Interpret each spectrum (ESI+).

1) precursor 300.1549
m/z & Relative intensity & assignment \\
70.0651 & 26.7 & C4H8N+ \\
72.0808 & 56.5 & C4H10N+ \\
84.0446 & 55.8 & C4H6NO+ \\
86.0963 & 100.0 & C5H12N+ \\
92.0191 & 16.1 &  \\
132.1018 & 19.0 & C6H14NO2+ loss of C7H8N2O3 \\
183.1136 & 27.5 & C9H15N2O2+ loss of C4H7NO3 \\
238.7787 & 13.4 &  \\
Annotation: C13H22N3O5+; most likely C13H21N3O5 as [M+H]+. No structure assigned. Confidence 0.73. RT 2.9 min. Energy setting: 50.
Structure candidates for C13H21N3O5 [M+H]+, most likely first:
- CC(NC(=O)C(NC(=O)C1CCC(=O)N1)C(C)C)C(=O)O (in silico), p=0.16
- CC(NC(=O)C1CCC(=O)N1)C(=O)NC(C(=O)O)C(C)C (in silico), p=0.03
- not listed, p=0.81

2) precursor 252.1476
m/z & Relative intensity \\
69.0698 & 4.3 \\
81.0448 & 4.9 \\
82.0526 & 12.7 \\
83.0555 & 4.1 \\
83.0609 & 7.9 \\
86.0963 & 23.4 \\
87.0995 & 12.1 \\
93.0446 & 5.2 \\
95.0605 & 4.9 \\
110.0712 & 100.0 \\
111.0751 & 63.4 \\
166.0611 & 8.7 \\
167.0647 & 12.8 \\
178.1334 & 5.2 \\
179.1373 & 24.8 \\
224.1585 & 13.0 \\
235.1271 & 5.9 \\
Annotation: By mass alone: 110.0712 C5H8N3+, 93.0446 C5H5N2+, 86.0963 C5H12N+. Commonly read as 110.0712 (histidine immonium), 86.0963 (leucine or isoleucine immonium), though other structures fit. The spectrum may be mixed. RT 2.9 min. Energy setting: 50.

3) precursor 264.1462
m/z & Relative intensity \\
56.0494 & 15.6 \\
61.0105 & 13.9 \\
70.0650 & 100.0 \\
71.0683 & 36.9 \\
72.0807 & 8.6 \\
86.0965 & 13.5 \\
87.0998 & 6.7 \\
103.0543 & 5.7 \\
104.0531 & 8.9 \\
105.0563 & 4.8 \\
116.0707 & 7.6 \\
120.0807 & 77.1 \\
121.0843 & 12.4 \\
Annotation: C11H23N2O3S+; most likely C11H22N2O3S as [M+H]+. No structure assigned. Likely class: Carboxylic acids and derivatives. The selected precursor is its M+1 isotope peak. Confidence 0.90. The spectrum may be mixed. RT 3.0 min. Energy setting: 50.

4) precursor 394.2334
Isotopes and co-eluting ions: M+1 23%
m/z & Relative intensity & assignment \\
72.0807 & 38.9 & C4H10N+ \\
86.0963 & 5.7 & C5H12N+ \\
91.0541 & 10.9 & C7H7+ \\
119.0491 & 8.7 & C8H7O+ \\
136.0755 & 100.0 & C8H10NO+ \\
235.1439 & 19.1 & C13H19N2O2+ loss of C7H13NO3 \\
Annotation: Tentatively Tyr-Val-Leu, CC(C)CC(NC(=O)C(NC(=O)C(N)Cc1ccc(O)cc1)C(C)C)C(=O)O or a related isomer (C20H31N3O5, [M+H]+). Confidence 0.52. RT 3.0 min. Energy setting: 50.
Structure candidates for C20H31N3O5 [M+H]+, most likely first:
- Tyr-Val-Leu, CC(C)CC(NC(=O)C(NC(=O)C(N)Cc1ccc(O)cc1)C(C)C)C(=O)O, p=0.25
- Tyr-Val-Ile, CCC(C)C(NC(=O)C(NC(=O)C(N)Cc1ccc(O)cc1)C(C)C)C(=O)O, p=0.07
- not listed, p=0.68

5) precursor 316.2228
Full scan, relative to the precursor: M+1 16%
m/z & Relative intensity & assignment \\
55.0541 & 7.9 & C4H7+ \\
72.0807 & 100.0 & C4H10N+ \\
86.0964 & 10.5 & C5H12N+ \\
171.1492 & 18.2 & C9H19N2O+ loss of C6H11NO3 \\
Annotation: [M+H]+ of C15H29N3O4; probably CC(C)C(N)C(=O)NC(C(=O)NC(C(=O)O)C(C)C)C(C)C or a near isomer. Likely class: Polypeptides. Confidence 0.77. RT 2.9 min. Energy setting: 50.
Structure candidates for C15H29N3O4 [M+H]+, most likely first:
- CC(C)C(N)C(=O)NC(C(=O)NC(C(=O)O)C(C)C)C(C)C, p=0.77
- not listed, p=0.23

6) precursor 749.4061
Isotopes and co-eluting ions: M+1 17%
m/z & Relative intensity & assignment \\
86.0963 & 100.0 & C5H12N+ \\
120.0811 & 26.4 & C8H10N+ \\
148.0609 & 16.1 &  \\
279.1680 & 13.3 &  \\
527.1746 & 12.3 &  \\
Annotation: C36H57N6O11+; most likely C36H56N6O11 as [M+H]+. No structure assigned. This scan alone may not settle the call. Confidence 0.73. RT 2.9 min. Energy setting: 50.

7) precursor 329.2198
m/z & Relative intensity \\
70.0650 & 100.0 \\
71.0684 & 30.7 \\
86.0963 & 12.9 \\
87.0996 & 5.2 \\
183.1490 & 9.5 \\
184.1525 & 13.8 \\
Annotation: By mass alone: 86.0963 C5H12N+, 70.0650 C4H8N+. Commonly read as 70.0650 (proline immonium), though other structures fit. The spectrum may be mixed. RT 2.9 min. Energy setting: 50.

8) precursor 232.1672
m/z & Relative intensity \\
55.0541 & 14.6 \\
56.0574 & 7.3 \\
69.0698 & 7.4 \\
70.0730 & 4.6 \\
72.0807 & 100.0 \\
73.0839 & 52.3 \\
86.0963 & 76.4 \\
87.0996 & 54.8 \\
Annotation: By mass alone: 86.0963 C5H12N+, 72.0807 C4H10N+, 69.0698 C5H9+, 55.0541 C4H7+. Commonly read as 86.0963 (leucine or isoleucine immonium), though other structures fit. The spectrum may be mixed. RT 3.0 min. Energy setting: 50.

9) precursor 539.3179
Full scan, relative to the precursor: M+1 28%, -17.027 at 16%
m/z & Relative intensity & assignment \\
70.0650 & 100.0 & C4H8N+ \\
72.0810 & 6.0 & C4H10N+ \\
127.0864 & 28.3 & C6H11N2O+ \\
155.0818 & 17.1 & C7H11N2O2+ \\
183.1489 & 7.6 & C10H19N2O+ \\
208.7638 & 4.6 &  \\
228.7689 & 4.4 &  \\
272.1601 & 5.7 & C12H22N3O4+ \\
Annotation: Tentatively CCC(C)C(NC(=O)C1CCCN1C(=O)CN)C(=O)NCC(=O)N1CCCC1C(=O)NC(C(=O)O)C(C)C or a related isomer (C25H42N6O7, [M+H]+). Likely class: Polypeptides. Confidence 0.51. RT 3.0 min. Energy setting: 50.
Structure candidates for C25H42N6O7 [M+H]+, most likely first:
- CCC(C)C(NC(=O)C1CCCN1C(=O)CN)C(=O)NCC(=O)N1CCCC1C(=O)NC(C(=O)O)C(C)C, p=0.17
- CC(C)CC(NC(=O)C1CCCN1C(=O)CN)C(=O)NCC(=O)N1CCCC1C(=O)NC(C(=O)O)C(C)C (in silico), p=0.05
- not listed, p=0.78

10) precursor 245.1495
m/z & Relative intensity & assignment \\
69.0698 & 7.4 & C5H9+ loss of C6H12N2O4 \\
86.0963 & 100.0 & C5H12N+ loss of C6H9NO4 \\
Annotation: C11H21N2O4+; most likely C11H20N2O4 as [M+H]+. No structure assigned. Likely class: Carboxylic acids and derivatives. Confidence 0.89. The spectrum may be mixed. RT 3.0 min. Energy setting: 50.

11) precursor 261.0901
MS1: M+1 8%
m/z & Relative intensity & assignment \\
56.0494 & 47.1 & C3H6N+ \\
61.0105 & 25.5 & C2H5S+ \\
70.0651 & 10.8 & C4H8N+ loss of C6H9NO4S \\
84.0443 & 100.0 & C4H6NO+ loss of C6H11NO3S \\
86.0965 & 10.7 & C5H12N+ loss of C5H5NO4S \\
94.0656 & 4.0 & C6H8N+ loss of C4H9NO4S \\
102.0548 & 6.6 & C4H8NO2+ loss of C6H9NO2S \\
104.0527 & 31.0 & C4H10NS+ loss of C6H7NO4 \\
107.0493 & 5.4 & C7H7O+ loss of C3H10N2O3S \\
120.0814 & 9.8 & C8H10N+ loss of C2H7NO4S \\
130.0500 & 11.1 & C5H8NO3+ loss of C5H9NOS \\
133.0316 & 21.5 & C5H9O2S+ loss of C5H8N2O2 \\
136.0757 & 6.6 & C8H10NO+ loss of C2H7NO3S \\
150.0580 & 24.7 & C5H12NO2S+ loss of C5H5NO2 \\
158.0601 & 10.7 & C10H8NO+ loss of H9NO3S \\
167.0813 & 29.6 & C8H11N2O2+ loss of C2H6O2S \\
213.0871 & 11.5 & C9H13N2O4+ loss of CH4S \\
215.1178 & 8.5 &  \\
Annotation: Tentatively PyroGlu-Met, CSCCC(NC(=O)C1CCC(=O)N1)C(=O)O or a related isomer (C10H16N2O4S, [M+H]+). Likely class: Carboxylic acids and derivatives. Confidence 0.61. RT 2.9 min. Energy setting: 50.
Structure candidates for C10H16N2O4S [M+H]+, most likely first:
- PyroGlu-Met, CSCCC(NC(=O)C1CCC(=O)N1)C(=O)O, p=0.24
- not listed, p=0.76

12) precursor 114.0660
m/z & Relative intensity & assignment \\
44.0494 & 100.0 & C2H6N+ loss of C2H2N2O \\
68.0496 & 4.6 &  \\
86.0712 & 8.5 & C3H8N3+ loss of CO \\
114.0661 & 75.9 & C4H8N3O+ (precursor) \\
Annotation: Likely Creatinine, CN1CC(=O)NC1=N (C4H7N3O, [M+H]+). Confidence 0.85. RT 2.9 min. Energy setting: 50.
Structure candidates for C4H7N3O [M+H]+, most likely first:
- Creatinine, CN1CC(=O)NC1=N, p=0.85
- not listed, p=0.15

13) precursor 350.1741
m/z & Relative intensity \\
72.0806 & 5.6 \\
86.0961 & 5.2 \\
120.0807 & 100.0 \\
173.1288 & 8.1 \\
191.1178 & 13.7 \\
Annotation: Candidate ion formulas, none certain: C14H28N3O5S+, score 0.76. The first would be C14H27N3O5S as [M+H]+. Assuming C14H28N3O5S+: peaks explained: 191.1178 C11H15N2O+, 173.1288 C8H17N2O2+, 120.0807 C8H10N+, 86.0961 C5H12N+, 72.0806 C4H10N+. The spectrum may be mixed. RT 3.0 min. Energy setting: 50.

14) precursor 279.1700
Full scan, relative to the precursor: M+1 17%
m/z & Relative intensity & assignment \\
86.0964 & 100.0 & C5H12N+ loss of C10H11NO3 \\
120.0807 & 18.7 & C8H10N+ loss of C7H13NO3 \\
166.0864 & 6.8 & C9H12NO2+ loss of C6H11NO \\
Annotation: Tentatively H-Leu-Phe-OH, CC(C)CC(N)C(=O)NC(Cc1ccccc1)C(=O)O or a related isomer (C15H22N2O3, [M+H]+). Likely class: Carboxylic acids and derivatives. Confidence 0.53. RT 2.9 min. Energy setting: 50.
Structure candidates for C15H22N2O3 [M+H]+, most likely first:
- H-Leu-Phe-OH, CC(C)CC(N)C(=O)NC(Cc1ccccc1)C(=O)O, p=0.53
- H-Ile-Phe, CCC(C)C(N)C(=O)NC(Cc1ccccc1)C(=O)O, p=0.06
- not listed, p=0.41

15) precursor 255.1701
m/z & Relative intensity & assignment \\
57.0699 & 32.9 & C4H9+ loss of C9H14N2O3 \\
70.0652 & 52.6 & C4H8N+ loss of C9H15NO3 \\
109.0764 & 92.5 & C6H9N2+ loss of C7H14O3 \\
117.0002 & 12.3 &  \\
121.0757 & 23.5 & C7H9N2+ loss of C6H14O3 \\
135.0920 & 17.0 & C8H11N2+ loss of C5H12O3 \\
149.0704 & 19.0 &  \\
163.0871 & 21.3 &  \\
165.1389 & 48.1 & C10H17N2+ loss of C3H6O3 \\
167.0827 & 15.3 &  \\
185.0930 & 16.7 &  \\
199.1084 & 22.8 & C9H15N2O3+ loss of C4H8 \\
255.1700 & 100.0 & C13H23N2O3+ (precursor) \\
Annotation: Tentative composition C13H23N2O3+. Confidence 0.57. RT 2.9 min. Energy setting: 50.

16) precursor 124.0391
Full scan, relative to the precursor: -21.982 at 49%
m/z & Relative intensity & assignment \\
78.0338 & 9.4 & C5H4N+ loss of CH2O2 \\
80.0494 & 15.6 & C5H6N+ loss of CO2 \\
96.0445 & 3.9 & C5H6NO+ loss of CO \\
124.0392 & 100.0 & C6H6NO2+ (precursor) \\
Annotation: Likely nicotinic acid, O=C(O)c1cccnc1 (C6H5NO2, [M+H]+). Likely class: Pyridines and derivatives. Confidence 0.89. RT 2.9 min. Energy setting: 50.
Structure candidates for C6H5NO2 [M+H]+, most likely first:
- nicotinic acid, O=C(O)c1cccnc1, p=0.89
- not listed, p=0.11

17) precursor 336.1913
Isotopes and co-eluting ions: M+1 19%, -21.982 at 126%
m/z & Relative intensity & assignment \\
72.0807 & 42.8 & C4H10N+ \\
120.0807 & 100.0 & C8H10N+ \\
219.1487 & 10.7 & C13H19N2O+ loss of C4H7NO3 \\
Annotation: C17H26N3O4+; most likely C17H25N3O4 as [M+H]+. No structure assigned. Confidence 1.00. RT 2.9 min. Energy setting: 50.
Structure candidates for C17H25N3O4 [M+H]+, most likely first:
- Phe-Val-Ala, CC(NC(=O)C(NC(=O)C(N)Cc1ccccc1)C(C)C)C(=O)O, p=0.30
- Val-Phe-Ala, CC(NC(=O)C(Cc1ccccc1)NC(=O)C(N)C(C)C)C(=O)O, p=0.09
- Val-Ala-Phe, CC(NC(=O)C(N)C(C)C)C(=O)NC(Cc1ccccc1)C(=O)O, p=0.04
- not listed, p=0.57

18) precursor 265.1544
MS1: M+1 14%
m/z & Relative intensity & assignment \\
72.0807 & 8.3 & C4H10N+ loss of C10H11NO3 \\
103.0542 & 6.8 & C8H7+ loss of C6H14N2O3 \\
120.0807 & 100.0 & C8H10N+ loss of C6H11NO3 \\
Annotation: [M+H]+ of C14H20N2O3; probably Phenylalanylvaline, CC(C)C(NC(=O)C(N)Cc1ccccc1)C(=O)O or a near isomer. Likely class: Carboxylic acids and derivatives. Confidence 0.79. RT 2.9 min. Energy setting: 50.
Structure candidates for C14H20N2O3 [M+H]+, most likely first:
- Phenylalanylvaline, CC(C)C(NC(=O)C(N)Cc1ccccc1)C(=O)O, p=0.79
- not listed, p=0.21

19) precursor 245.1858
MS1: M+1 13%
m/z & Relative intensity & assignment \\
69.0698 & 8.4 & C5H9+ loss of C7H16N2O3 \\
86.0964 & 100.0 & C5H12N+ loss of C7H13NO3 \\
Annotation: Tentatively H-Leu-Ile-OH, CCC(C)C(NC(=O)C(N)CC(C)C)C(=O)O or a related isomer (C12H24N2O3, [M+H]+). Likely class: Carboxylic acids and derivatives. Confidence 0.52. RT 2.9 min. Energy setting: 50.
Structure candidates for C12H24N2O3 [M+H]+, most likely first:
- Isoleucylisoleucine, CCC(C)C(N)C(=O)NC(C(=O)O)C(C)CC, p=0.06
- Leucylleucine, CC(C)CC(N)C(=O)NC(CC(C)C)C(=O)O, p=0.05
- H-Leu-Ile-OH, CCC(C)C(NC(=O)C(N)CC(C)C)C(=O)O, p=0.05
- H-Ile-Leu-OH, CCC(C)C(N)C(=O)NC(CC(C)C)C(=O)O, p=0.04
- not listed, p=0.80

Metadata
Instrument: Thermo Orbitrap Exploris 240
Run type: pooled QC
Sample metadata: material: Bacterial cells
Study: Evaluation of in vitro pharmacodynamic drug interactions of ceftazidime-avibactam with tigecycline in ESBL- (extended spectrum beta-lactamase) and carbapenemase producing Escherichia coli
